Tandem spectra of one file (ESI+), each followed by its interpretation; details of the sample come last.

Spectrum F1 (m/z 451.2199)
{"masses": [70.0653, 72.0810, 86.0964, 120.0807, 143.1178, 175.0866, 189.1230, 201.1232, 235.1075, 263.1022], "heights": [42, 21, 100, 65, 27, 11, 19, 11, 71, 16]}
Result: Ion formula probably C21H31N4O7+. Eluted at 2.2 min.
Peak formulas, by exact mass: 70.0653 = C4H8N+; 72.0810 = C4H10N+; 86.0964 = C5H12N+; 120.0807 = C8H10N+; 143.1178 = C7H15N2O+; 175.0866 = C10H11N2O+; 189.1230 = C8H17N2O3+; 201.1232 = C9H17N2O3+; 235.1075 = C12H15N2O3+; 263.1022 = C13H15N2O4+

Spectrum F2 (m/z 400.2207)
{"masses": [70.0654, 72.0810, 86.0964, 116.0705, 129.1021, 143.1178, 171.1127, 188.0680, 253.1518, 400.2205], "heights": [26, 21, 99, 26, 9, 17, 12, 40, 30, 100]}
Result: Low-mass fragments fit 143.1178 C7H15N2O+, 129.1021 C6H13N2O+, 116.0705 C5H10NO2+, 86.0964 C5H12N+, 72.0810 C4H10N+, 70.0654 C4H8N+. Commonly read as 86.0964 (leucine or isoleucine immonium), 70.0654 (proline immonium), though other structures fit. No formula scored well. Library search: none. Eluted at 2.2 min.

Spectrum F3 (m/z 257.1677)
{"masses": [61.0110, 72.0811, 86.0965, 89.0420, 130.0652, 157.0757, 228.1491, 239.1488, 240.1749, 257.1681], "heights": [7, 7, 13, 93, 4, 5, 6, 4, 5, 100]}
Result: Ion formula probably C13H25N2OS+. Eluted at 2.2 min.
Peak formulas, by exact mass: 61.0110 = C2H5S+; 72.0811 = C4H10N+; 86.0965 = C5H12N+; 89.0420 = C4H9S+; 130.0652 = C9H8N+; 257.1681 = C13H25N2OS+ (precursor)

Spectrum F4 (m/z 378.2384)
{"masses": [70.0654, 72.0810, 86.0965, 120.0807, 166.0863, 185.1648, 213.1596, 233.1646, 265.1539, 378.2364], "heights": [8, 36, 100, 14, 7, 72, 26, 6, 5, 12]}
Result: [M+H]+ of C20H31N3O4; a weak lead is Leu-Val-Phe, CC(C)CC(N)C(=O)NC(C(=O)NC(Cc1ccccc1)C(=O)O)C(C)C or something close to it. Eluted at 2.2 min.
Possible structures for C20H31N3O4 [M+H]+ (probability): Leu-Val-Phe, CC(C)CC(N)C(=O)NC(C(=O)NC(Cc1ccccc1)C(=O)O)C(C)C: 0.18; Ile-Val-Phe, CCC(C)C(N)C(=O)NC(C(=O)NC(Cc1ccccc1)C(=O)O)C(C)C: 0.09; Val-Ile-Phe, CCC(C)C(NC(=O)C(N)C(C)C)C(=O)NC(Cc1ccccc1)C(=O)O: 0.03; something else: 0.70
Peak formulas, by exact mass: 70.0654 = C4H8N+; 72.0810 = C4H10N+; 86.0965 = C5H12N+; 120.0807 = C8H10N+; 166.0863 = C9H12NO2+; 185.1648 = C10H21N2O+; 213.1596 = C11H21N2O2+; 233.1646 = C14H21N2O+; 265.1539 = C14H21N2O3+; 378.2364 = C20H32N3O4+ (precursor)

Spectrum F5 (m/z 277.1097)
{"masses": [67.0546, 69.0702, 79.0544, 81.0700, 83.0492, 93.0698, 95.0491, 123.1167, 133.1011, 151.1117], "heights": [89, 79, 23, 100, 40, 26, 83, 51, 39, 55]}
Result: Ranked ion formulas (unconfirmed): C12H21O5S+ 0.78; C15H18ClN2O+ 0.22. Top candidate: [M+H]+ of C12H20O5S. Under C12H21O5S+: fragments: 151.1117 C10H15O+, 133.1011 C10H13+, 123.1167 C9H15+, 95.0491 C6H7O+, 93.0698 C7H9+, 83.0492 C5H7O+, 81.0700 C6H9+, 79.0544 C6H7+, 69.0702 C5H9+, 67.0546 C5H7+. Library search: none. Eluted at 2.2 min.

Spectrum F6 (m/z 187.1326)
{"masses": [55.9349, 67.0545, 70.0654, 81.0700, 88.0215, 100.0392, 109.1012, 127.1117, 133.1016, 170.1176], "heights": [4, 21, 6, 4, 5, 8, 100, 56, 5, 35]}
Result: Ion C10H19O3+, likely [M+H]+ of C10H18O3; structure open. Eluted at 2.1 min.
Peak formulas, by exact mass: 67.0545 = C5H7+; 109.1012 = C8H13+ (loss of C2H6O3); 127.1117 = C8H15O+ (loss of C2H4O2); 133.1016 = C10H13+ (loss of 3 H2O)

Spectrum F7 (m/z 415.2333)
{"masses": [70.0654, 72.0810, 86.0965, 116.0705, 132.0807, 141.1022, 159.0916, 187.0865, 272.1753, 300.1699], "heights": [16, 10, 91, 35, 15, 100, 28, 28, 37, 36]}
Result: [M+H]+ of C22H30N4O4; a weak lead is CC(C)CC(N)C(=O)NC(Cc1c[nH]c2ccccc12)C(=O)N1CCCC1C(=O)O or something close to it. Eluted at 2.2 min.
Possible structures for C22H30N4O4 [M+H]+ (probability): CC(C)CC(N)C(=O)NC(Cc1c[nH]c2ccccc12)C(=O)N1CCCC1C(=O)O: 0.35; CCC(C)C(N)C(=O)NC(Cc1c[nH]c2ccccc12)C(=O)N1CCCC1C(=O)O: 0.06; CCC(C)C(NC(=O)C(N)Cc1c[nH]c2ccccc12)C(=O)N1CCCC1C(=O)O: 0.03; something else: 0.56
Peak formulas, by exact mass: 70.0654 = C4H8N+; 72.0810 = C4H10N+; 86.0965 = C5H12N+; 116.0705 = C5H10NO2+; 132.0807 = C9H10N+; 141.1022 = C7H13N2O+; 159.0916 = C10H11N2+; 187.0865 = C11H11N2O+; 272.1753 = C16H22N3O+; 300.1699 = C17H22N3O2+

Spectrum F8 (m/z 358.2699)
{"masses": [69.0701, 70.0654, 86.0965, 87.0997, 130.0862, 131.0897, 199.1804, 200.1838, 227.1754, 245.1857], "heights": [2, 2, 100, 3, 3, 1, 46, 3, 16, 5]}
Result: Ion C18H36N3O4+, likely [M+H]+ of C18H35N3O4; structure open. Eluted at 2.2 min.
Possible structures for C18H35N3O4 [M+H]+ (probability): Leu-leu-leu, CC(C)CC(N)C(=O)NC(CC(C)C)C(=O)NC(CC(C)C)C(=O)O: 0.15; Ile-Ile-Ile, CCC(C)C(N)C(=O)NC(C(=O)NC(C(=O)O)C(C)CC)C(C)CC: 0.04; something else: 0.81
Peak formulas, by exact mass: 86.0965 = C5H12N+; 199.1804 = C11H23N2O+; 227.1754 = C12H23N2O2+; 245.1857 = C12H25N2O3+

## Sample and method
Source given for the study: environmental samples
Instrument: Q Exactive
Preparation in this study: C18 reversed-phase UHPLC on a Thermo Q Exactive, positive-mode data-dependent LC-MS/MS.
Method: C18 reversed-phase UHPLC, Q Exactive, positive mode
Study: EMP 500 Metabolomics
Tags: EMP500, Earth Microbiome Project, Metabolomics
